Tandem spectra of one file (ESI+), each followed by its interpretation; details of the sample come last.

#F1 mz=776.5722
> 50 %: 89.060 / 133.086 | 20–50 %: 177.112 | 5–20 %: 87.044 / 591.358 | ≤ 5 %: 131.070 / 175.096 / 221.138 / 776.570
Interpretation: Best ion formula, uncertain: C38H82NO14+. Class: Organooxygen compounds. Retention 5.5 min.
Ranked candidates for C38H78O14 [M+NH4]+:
  CCCCCCCCCCCCOCCOCCOCCOCCOCCOCCOCCOCCOCCOCCOCCOCCOCCO (0.42)
  not listed (0.58)
Peak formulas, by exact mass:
  776.570 = C38H82NO14+ precursor
  591.358 = C26H55O14+
  177.112 = C8H17O4+
  133.086 = C6H13O3+
  89.060 = C4H9O2+
  87.044 = C4H7O2+

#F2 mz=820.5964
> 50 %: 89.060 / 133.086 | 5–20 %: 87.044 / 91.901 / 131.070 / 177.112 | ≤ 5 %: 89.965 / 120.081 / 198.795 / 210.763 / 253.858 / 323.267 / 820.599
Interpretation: [M+NH4]+ of C40H82O15; a weak lead is CCCCCCCCCCCCOCCOCCOCCOCCOCCOCCOCCOCCOCCOCCOCCOCCOCCOCCO or something close to it. Retention 5.4 min.
Ranked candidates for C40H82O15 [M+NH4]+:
  CCCCCCCCCCCCOCCOCCOCCOCCOCCOCCOCCOCCOCCOCCOCCOCCOCCOCCO (0.53)
  not listed (0.47)
Peak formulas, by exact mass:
  820.599 = C40H86NO15+ precursor
  177.112 = C8H17O4+
  133.086 = C6H13O3+
  131.070 = C6H11O3+
  89.060 = C4H9O2+
  87.044 = C4H7O2+

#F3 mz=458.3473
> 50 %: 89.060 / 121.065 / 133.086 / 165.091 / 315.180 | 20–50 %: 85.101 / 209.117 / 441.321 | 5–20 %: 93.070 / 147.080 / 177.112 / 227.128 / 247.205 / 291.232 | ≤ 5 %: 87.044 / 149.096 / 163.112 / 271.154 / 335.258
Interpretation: [M+NH4]+ of C25H44O6; a weak lead is CCCCCCCCCc1ccc(OCCOCCOCCOCCOCCO)cc1 or something close to it. Class: Benzene and substituted derivatives. Retention 5.6 min.
Ranked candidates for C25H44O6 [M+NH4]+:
  CCCCCCC(C)(C)c1ccc(OCCOCCOCCOCCOCCO)cc1 (0.28)
  CCCCCCCCCc1ccc(OCCOCCOCCOCCOCCO)cc1 (0.14)
  not listed (0.58)
Peak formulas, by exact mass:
  441.321 = C25H45O6+ (loss of NH3)
  315.180 = C16H27O6+
  271.154 = C14H23O5+
  247.205 = C17H27O+
  227.128 = C12H19O4+
  209.117 = C12H17O3+
  165.091 = C10H13O2+
  147.080 = C10H11O+
  121.065 = C8H9O+
  93.070 = C7H9+
  85.101 = C6H13+

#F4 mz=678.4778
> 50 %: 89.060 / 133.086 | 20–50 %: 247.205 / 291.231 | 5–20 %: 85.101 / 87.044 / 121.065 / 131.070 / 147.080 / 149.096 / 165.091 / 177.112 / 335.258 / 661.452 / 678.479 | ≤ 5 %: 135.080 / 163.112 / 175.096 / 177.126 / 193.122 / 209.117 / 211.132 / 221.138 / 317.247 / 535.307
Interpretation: [M+NH4]+ of C35H64O11; a weak lead is CCCCCCCCCc1ccc(OCCOCCOCCOCCOCCOCCOCCOCCOCCOCCO)cc1 or something close to it. Class: Phenol ethers. Retention 5.5 min.
Ranked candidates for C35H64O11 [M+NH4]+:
  CCCCCCCCCc1ccc(OCCOCCOCCOCCOCCOCCOCCOCCOCCOCCO)cc1 (0.18)
  CCCCCCC(C)(C)c1ccc(OCCOCCOCCOCCOCCOCCOCCOCCOCCOCCO)cc1 (0.14)
  CC(C)CC(C)CC(C)c1ccc(OCCOCCOCCOCCOCCOCCOCCOCCOCCOCCO)cc1 (0.06)
  not listed (0.62)
Peak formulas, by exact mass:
  678.479 = C35H68NO11+ precursor
  661.452 = C35H65O11+ (loss of NH3)
  335.258 = C21H35O3+
  291.231 = C19H31O2+
  247.205 = C17H27O+
  177.112 = C8H17O4+
  175.096 = C8H15O4+
  165.091 = C10H13O2+
  149.096 = C10H13O+
  147.080 = C10H11O+
  135.080 = C9H11O+
  133.086 = C6H13O3+
  131.070 = C6H11O3+
  121.065 = C8H9O+
  89.060 = C4H9O2+
  87.044 = C4H7O2+
  85.101 = C6H13+

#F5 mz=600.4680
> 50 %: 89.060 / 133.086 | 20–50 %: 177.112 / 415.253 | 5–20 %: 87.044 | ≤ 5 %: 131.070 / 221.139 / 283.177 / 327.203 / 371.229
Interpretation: Likely Polidocanol, CCCCCCCCCCCCOCCOCCOCCOCCOCCOCCOCCOCCOCCO or a close isomer (C30H62O10, [M+NH4]+). Class: Organooxygen compounds. Retention 5.6 min.
Ranked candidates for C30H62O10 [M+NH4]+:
  Polidocanol, CCCCCCCCCCCCOCCOCCOCCOCCOCCOCCOCCOCCOCCO (0.86)
  not listed (0.14)
Peak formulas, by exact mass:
  415.253 = C18H39O10+
  221.139 = C10H21O5+
  177.112 = C8H17O4+
  133.086 = C6H13O3+
  89.060 = C4H9O2+
  87.044 = C4H7O2+

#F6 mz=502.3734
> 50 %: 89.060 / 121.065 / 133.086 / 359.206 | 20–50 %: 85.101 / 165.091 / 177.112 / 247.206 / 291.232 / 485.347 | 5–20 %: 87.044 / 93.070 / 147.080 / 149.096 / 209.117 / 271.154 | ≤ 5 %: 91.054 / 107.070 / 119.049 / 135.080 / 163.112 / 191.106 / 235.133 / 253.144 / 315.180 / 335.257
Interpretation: [M+NH4]+ of C27H48O7; a weak lead is CCCCCCCCCc1ccc(OCCOCCOCCOCCOCCOCCO)cc1 or something close to it. Retention 5.6 min.
Ranked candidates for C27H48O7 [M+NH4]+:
  CCCCCCC(C)(C)c1ccc(OCCOCCOCCOCCOCCOCCO)cc1 (0.21)
  CCCCCCCCCc1ccc(OCCOCCOCCOCCOCCOCCO)cc1 (0.14)
  not listed (0.65)
Peak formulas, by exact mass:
  485.347 = C27H49O7+ (loss of NH3)
  359.206 = C18H31O7+
  315.180 = C16H27O6+
  271.154 = C14H23O5+
  247.206 = C17H27O+
  209.117 = C12H17O3+
  165.091 = C10H13O2+
  149.096 = C10H13O+
  147.080 = C10H11O+
  135.080 = C9H11O+
  121.065 = C8H9O+
  93.070 = C7H9+
  87.044 = C4H7O2+
  85.101 = C6H13+

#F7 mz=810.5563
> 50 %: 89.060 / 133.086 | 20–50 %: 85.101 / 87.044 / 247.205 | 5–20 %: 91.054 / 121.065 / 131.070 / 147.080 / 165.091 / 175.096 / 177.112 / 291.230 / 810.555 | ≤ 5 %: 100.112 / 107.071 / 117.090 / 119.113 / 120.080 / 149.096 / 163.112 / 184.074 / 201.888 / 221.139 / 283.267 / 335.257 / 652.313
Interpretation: [M+NH4]+ of C41H76O14; a weak lead is CCCCCCCCCc1ccc(OCCOCCOCCOCCOCCOCCOCCOCCOCCOCCOCCOCCOCCO)cc1 or something close to it. Retention 5.4 min.
Ranked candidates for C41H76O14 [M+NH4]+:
  CCCCCCCCCc1ccc(OCCOCCOCCOCCOCCOCCOCCOCCOCCOCCOCCOCCOCCO)cc1 (0.23)
  CCCCCCC(C)(C)c1ccc(OCCOCCOCCOCCOCCOCCOCCOCCOCCOCCOCCOCCOCCO)cc1 (0.05)
  CCC(C)CCC(CC)c1ccc(OCCOCCOCCOCCOCCOCCOCCOCCOCCOCCOCCOCCOCCO)cc1 (0.05)
  CCCCCC(C)(CC)c1ccc(OCCOCCOCCOCCOCCOCCOCCOCCOCCOCCOCCOCCOCCO)cc1 (0.03)
  not listed (0.64)
Peak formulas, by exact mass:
  810.555 = C41H80NO14+ precursor
  335.257 = C21H35O3+
  291.230 = C19H31O2+
  247.205 = C17H27O+
  177.112 = C8H17O4+
  175.096 = C8H15O4+
  165.091 = C10H13O2+
  149.096 = C10H13O+
  147.080 = C10H11O+
  133.086 = C6H13O3+
  131.070 = C6H11O3+
  121.065 = C8H9O+
  91.054 = C7H7+
  89.060 = C4H9O2+
  87.044 = C4H7O2+
  85.101 = C6H13+

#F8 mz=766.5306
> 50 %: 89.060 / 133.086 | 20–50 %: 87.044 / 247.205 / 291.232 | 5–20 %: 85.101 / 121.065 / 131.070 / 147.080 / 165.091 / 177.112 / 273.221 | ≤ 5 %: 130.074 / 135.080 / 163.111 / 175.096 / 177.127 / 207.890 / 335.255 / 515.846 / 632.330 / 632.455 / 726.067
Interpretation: [M+NH4]+ of C39H72O13; a weak lead is CCCCCCCCCc1ccc(OCCOCCOCCOCCOCCOCCOCCOCCOCCOCCOCCOCCO)cc1 or something close to it. Retention 5.4 min.
Ranked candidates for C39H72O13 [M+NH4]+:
  CCCCCCCCCc1ccc(OCCOCCOCCOCCOCCOCCOCCOCCOCCOCCOCCOCCO)cc1 (0.33)
  CCCCCCC(C)(C)c1ccc(OCCOCCOCCOCCOCCOCCOCCOCCOCCOCCOCCOCCO)cc1 (0.04)
  not listed (0.63)
Peak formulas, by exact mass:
  291.232 = C19H31O2+
  273.221 = C19H29O+
  247.205 = C17H27O+
  177.127 = C12H17O+
  177.112 = C8H17O4+
  175.096 = C8H15O4+
  165.091 = C10H13O2+
  147.080 = C10H11O+
  135.080 = C9H11O+
  133.086 = C6H13O3+
  131.070 = C6H11O3+
  121.065 = C8H9O+
  89.060 = C4H9O2+
  87.044 = C4H7O2+
  85.101 = C6H13+

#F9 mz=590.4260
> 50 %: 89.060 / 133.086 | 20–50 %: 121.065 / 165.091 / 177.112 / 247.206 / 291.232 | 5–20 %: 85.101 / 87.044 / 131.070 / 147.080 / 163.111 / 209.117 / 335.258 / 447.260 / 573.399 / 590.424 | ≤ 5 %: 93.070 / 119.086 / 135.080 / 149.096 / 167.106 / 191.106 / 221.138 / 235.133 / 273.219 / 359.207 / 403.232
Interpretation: [M+NH4]+ of C31H56O9; a weak lead is CCCCCCCCCc1ccc(OCCOCCOCCOCCOCCOCCOCCOCCO)cc1 or something close to it. Retention 5.5 min.
Ranked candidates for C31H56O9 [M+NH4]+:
  CCCCCCCCCc1ccc(OCCOCCOCCOCCOCCOCCOCCOCCO)cc1 (0.30)
  CCCCCCC(C)(C)c1ccc(OCCOCCOCCOCCOCCOCCOCCOCCO)cc1 (0.20)
  not listed (0.50)
Peak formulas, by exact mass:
  590.424 = C31H60NO9+ precursor
  573.399 = C31H57O9+ (loss of NH3)
  447.260 = C22H39O9+
  291.232 = C19H31O2+
  247.206 = C17H27O+
  209.117 = C12H17O3+
  165.091 = C10H13O2+
  163.111 = C11H15O+
  149.096 = C10H13O+
  147.080 = C10H11O+
  135.080 = C9H11O+
  131.070 = C6H11O3+
  121.065 = C8H9O+
  87.044 = C4H7O2+
  85.101 = C6H13+

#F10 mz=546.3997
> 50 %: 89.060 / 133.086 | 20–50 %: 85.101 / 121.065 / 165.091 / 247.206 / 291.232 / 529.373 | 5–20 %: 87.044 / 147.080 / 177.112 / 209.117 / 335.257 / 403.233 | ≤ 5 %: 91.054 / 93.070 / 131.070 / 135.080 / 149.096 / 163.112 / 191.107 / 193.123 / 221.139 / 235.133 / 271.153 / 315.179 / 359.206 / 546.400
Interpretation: [M+NH4]+ of C29H52O8; a weak lead is CCCCCCCCCc1ccc(OCCOCCOCCOCCOCCOCCOCCO)cc1 or something close to it. Class: Benzene and substituted derivatives. Retention 5.6 min.
Ranked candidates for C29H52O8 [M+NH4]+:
  CCCCCCCCCc1ccc(OCCOCCOCCOCCOCCOCCOCCO)cc1 (0.22)
  CCCCCCC(C)(C)c1ccc(OCCOCCOCCOCCOCCOCCOCCO)cc1 (0.18)
  not listed (0.60)
Peak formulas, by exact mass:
  546.400 = C29H56NO8+ precursor
  529.373 = C29H53O8+ (loss of NH3)
  403.233 = C20H35O8+
  315.179 = C16H27O6+
  291.232 = C19H31O2+
  247.206 = C17H27O+
  209.117 = C12H17O3+
  165.091 = C10H13O2+
  147.080 = C10H11O+
  121.065 = C8H9O+
  93.070 = C7H9+
  87.044 = C4H7O2+
  85.101 = C6H13+

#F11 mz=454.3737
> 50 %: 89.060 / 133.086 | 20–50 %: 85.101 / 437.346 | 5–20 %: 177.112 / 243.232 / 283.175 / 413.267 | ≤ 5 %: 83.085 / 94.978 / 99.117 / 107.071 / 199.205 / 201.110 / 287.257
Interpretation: [M+NH4]+ of C23H48O7; a weak lead is CCCCCCCCCCCOCCOCCOCCOCCOCCOCCO or something close to it. Retention 5.3 min.
Ranked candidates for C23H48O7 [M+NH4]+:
  CCCCCCCCCCCOCCOCCOCCOCCOCCOCCO (0.66)
  not listed (0.34)
Peak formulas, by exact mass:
  437.346 = C23H49O7+ (loss of NH3)
  283.175 = C12H27O7+
  243.232 = C15H31O2+
  177.112 = C8H17O4+
  133.086 = C6H13O3+
  99.117 = C7H15+
  89.060 = C4H9O2+
  85.101 = C6H13+

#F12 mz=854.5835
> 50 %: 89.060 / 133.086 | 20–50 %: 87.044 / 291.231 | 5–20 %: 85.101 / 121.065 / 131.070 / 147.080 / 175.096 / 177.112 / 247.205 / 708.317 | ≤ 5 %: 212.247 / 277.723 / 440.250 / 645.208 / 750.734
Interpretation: [M+NH4]+ of C43H80O15; a weak lead is CCCCCCCCCc1ccc(OCCOCCOCCOCCOCCOCCOCCOCCOCCOCCOCCOCCOCCOCCO)cc1 or something close to it. Retention 5.3 min.
Ranked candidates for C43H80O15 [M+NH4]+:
  CCCCCCCCCc1ccc(OCCOCCOCCOCCOCCOCCOCCOCCOCCOCCOCCOCCOCCOCCO)cc1 (0.33)
  CCC(C)CCC(CC)c1ccc(OCCOCCOCCOCCOCCOCCOCCOCCOCCOCCOCCOCCOCCOCCO)cc1 (0.06)
  CCCCCCC(C)(C)c1ccc(OCCOCCOCCOCCOCCOCCOCCOCCOCCOCCOCCOCCOCCOCCO)cc1 (0.04)
  not listed (0.57)
Peak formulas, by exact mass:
  291.231 = C19H31O2+
  247.205 = C17H27O+
  177.112 = C8H17O4+
  175.096 = C8H15O4+
  147.080 = C10H11O+
  133.086 = C6H13O3+
  131.070 = C6H11O3+
  121.065 = C8H9O+
  89.060 = C4H9O2+
  87.044 = C4H7O2+
  85.101 = C6H13+

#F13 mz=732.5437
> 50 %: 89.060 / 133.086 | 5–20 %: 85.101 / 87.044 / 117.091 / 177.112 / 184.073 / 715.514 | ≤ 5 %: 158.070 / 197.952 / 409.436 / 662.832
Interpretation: [M+NH4]+ of C36H74O13; a weak lead is CCCCCCCCCCCCOCCOCCOCCOCCOCCOCCOCCOCCOCCOCCOCCOCCO or something close to it. Class: Organooxygen compounds. Retention 5.6 min.
Ranked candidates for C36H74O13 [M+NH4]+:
  CCCCCCCCCCCCOCCOCCOCCOCCOCCOCCOCCOCCOCCOCCOCCOCCO (0.53)
  not listed (0.47)
Peak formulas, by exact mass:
  177.112 = C8H17O4+
  133.086 = C6H13O3+
  117.091 = C6H13O2+
  89.060 = C4H9O2+
  87.044 = C4H7O2+
  85.101 = C6H13+

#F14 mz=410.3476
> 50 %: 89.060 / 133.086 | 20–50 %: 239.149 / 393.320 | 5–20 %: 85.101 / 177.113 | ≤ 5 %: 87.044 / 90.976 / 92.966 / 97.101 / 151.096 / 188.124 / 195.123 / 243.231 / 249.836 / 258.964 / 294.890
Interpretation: [M+NH4]+ of C21H44O6; a weak lead is 2-[2-[2-[2-(2-undecoxyethoxy)ethoxy]ethoxy]ethoxy]ethanol, CCCCCCCCCCCOCCOCCOCCOCCOCCO or something close to it. Retention 5.4 min.
Ranked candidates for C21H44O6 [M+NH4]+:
  2-[2-[2-[2-(2-undecoxyethoxy)ethoxy]ethoxy]ethoxy]ethanol, CCCCCCCCCCCOCCOCCOCCOCCOCCO (0.66)
  CC(C)CCCCCCCCOCCOCCOCCOCCOCCO (0.05)
  not listed (0.29)
Peak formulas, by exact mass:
  393.320 = C21H45O6+ (loss of NH3)
  239.149 = C10H23O6+
  195.123 = C8H19O5+
  85.101 = C6H13+

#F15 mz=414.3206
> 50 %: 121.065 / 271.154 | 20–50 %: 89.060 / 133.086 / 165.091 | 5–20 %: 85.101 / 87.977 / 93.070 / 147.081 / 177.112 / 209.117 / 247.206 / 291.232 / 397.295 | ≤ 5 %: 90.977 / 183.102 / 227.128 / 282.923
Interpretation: C23H44NO5+; most likely C23H40O5 as [M+NH4]+. No structure assigned. Retention 5.6 min.
Ranked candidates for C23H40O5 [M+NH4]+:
  CCCCCCC(C)(C)c1ccc(OCCOCCOCCOCCO)cc1 (0.30)
  not listed (0.70)
Peak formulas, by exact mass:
  397.295 = C23H41O5+ (loss of NH3)
  271.154 = C14H23O5+
  209.117 = C12H17O3+
  165.091 = C10H13O2+
  147.081 = C10H11O+
  121.065 = C8H9O+
  93.070 = C7H9+
  85.101 = C6H13+

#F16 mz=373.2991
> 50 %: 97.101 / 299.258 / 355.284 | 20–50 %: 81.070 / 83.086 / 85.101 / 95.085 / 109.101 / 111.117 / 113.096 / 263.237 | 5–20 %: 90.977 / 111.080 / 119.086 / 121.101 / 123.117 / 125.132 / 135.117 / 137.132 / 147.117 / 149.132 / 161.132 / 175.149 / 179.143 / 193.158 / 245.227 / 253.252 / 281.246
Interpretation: Small ions: 161.132 C12H17+, 149.132 C11H17+, 147.117 C11H15+, 137.132 C10H17+, 135.117 C10H15+, 125.132 C9H17+, 123.117 C9H15+, 121.101 C9H13+, 119.086 C9H11+, 111.117 C8H15+, 109.101 C8H13+, 97.101 C7H13+, 95.085 C7H11+, 85.101 C6H13+, 83.086 C6H11+, 81.070 C6H9+. Retention 5.3 min.

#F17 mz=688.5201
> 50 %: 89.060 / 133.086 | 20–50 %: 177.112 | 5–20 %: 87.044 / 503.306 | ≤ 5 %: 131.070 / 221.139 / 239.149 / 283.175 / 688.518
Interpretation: C34H74NO12+; most likely C34H70O12 as [M+NH4]+. No structure assigned. Retention 5.5 min.
Ranked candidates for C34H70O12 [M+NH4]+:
  CCCCCCCCCCCCOCCOCCOCCOCCOCCOCCOCCOCCOCCOCCOCCO (0.36)
  CCCCCCCCCCC(C)OCCOCCOCCOCCOCCOCCOCCOCCOCCOCCOCCO (in silico) (0.04)
  not listed (0.60)
Peak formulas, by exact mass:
  688.518 = C34H74NO12+ precursor
  503.306 = C22H47O12+
  177.112 = C8H17O4+
  133.086 = C6H13O3+
  89.060 = C4H9O2+
  87.044 = C4H7O2+

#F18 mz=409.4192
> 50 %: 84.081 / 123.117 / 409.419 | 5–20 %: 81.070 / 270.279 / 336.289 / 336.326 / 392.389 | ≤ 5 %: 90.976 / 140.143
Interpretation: Small ions: 123.117 C9H15+, 84.081 C5H10N+, 81.070 C6H9+. Retention 5.5 min.

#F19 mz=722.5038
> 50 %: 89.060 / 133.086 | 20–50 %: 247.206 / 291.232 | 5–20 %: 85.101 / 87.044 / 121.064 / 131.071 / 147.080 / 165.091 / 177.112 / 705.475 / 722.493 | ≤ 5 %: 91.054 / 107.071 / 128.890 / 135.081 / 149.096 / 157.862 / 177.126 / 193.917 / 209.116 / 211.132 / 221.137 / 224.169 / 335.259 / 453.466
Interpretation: [M+NH4]+ of C37H68O12; a weak lead is CCCCCCCCCc1ccc(OCCOCCOCCOCCOCCOCCOCCOCCOCCOCCOCCO)cc1 or something close to it. Retention 5.5 min.
Ranked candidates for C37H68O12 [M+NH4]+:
  CCCCCCCCCc1ccc(OCCOCCOCCOCCOCCOCCOCCOCCOCCOCCOCCO)cc1 (0.37)
  CCCCCCC(C)(C)c1ccc(OCCOCCOCCOCCOCCOCCOCCOCCOCCOCCOCCO)cc1 (0.11)
  CCC(C)CCC(CC)c1ccc(OCCOCCOCCOCCOCCOCCOCCOCCOCCOCCOCCO)cc1 (0.06)
  not listed (0.46)
Peak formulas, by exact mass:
  705.475 = C37H69O12+ (loss of NH3)
  335.259 = C21H35O3+
  291.232 = C19H31O2+
  247.206 = C17H27O+
  221.137 = C10H21O5+
  209.116 = C12H17O3+
  177.112 = C8H17O4+
  165.091 = C10H13O2+
  149.096 = C10H13O+
  147.080 = C10H11O+
  133.086 = C6H13O3+
  131.071 = C6H11O3+
  121.064 = C8H9O+
  89.060 = C4H9O2+
  87.044 = C4H7O2+
  85.101 = C6H13+

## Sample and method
Source: Tunicata
Instrument: Q Exactive
Preparation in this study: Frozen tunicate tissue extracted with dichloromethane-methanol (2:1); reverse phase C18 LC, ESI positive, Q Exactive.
Study design: Didemnid tunicates were collected around Algoa Bay, extracted for untargeted LC-MS/MS. The data were used for feature-based molecular networking and GNPS ion identity networking to explore natural products across tunicate species and sites.
Extract: dichloromethane-methanol (2:1)
Material: tunicate tissue
Method: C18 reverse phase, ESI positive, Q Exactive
Strain: Didemnum sp - Orange
Project: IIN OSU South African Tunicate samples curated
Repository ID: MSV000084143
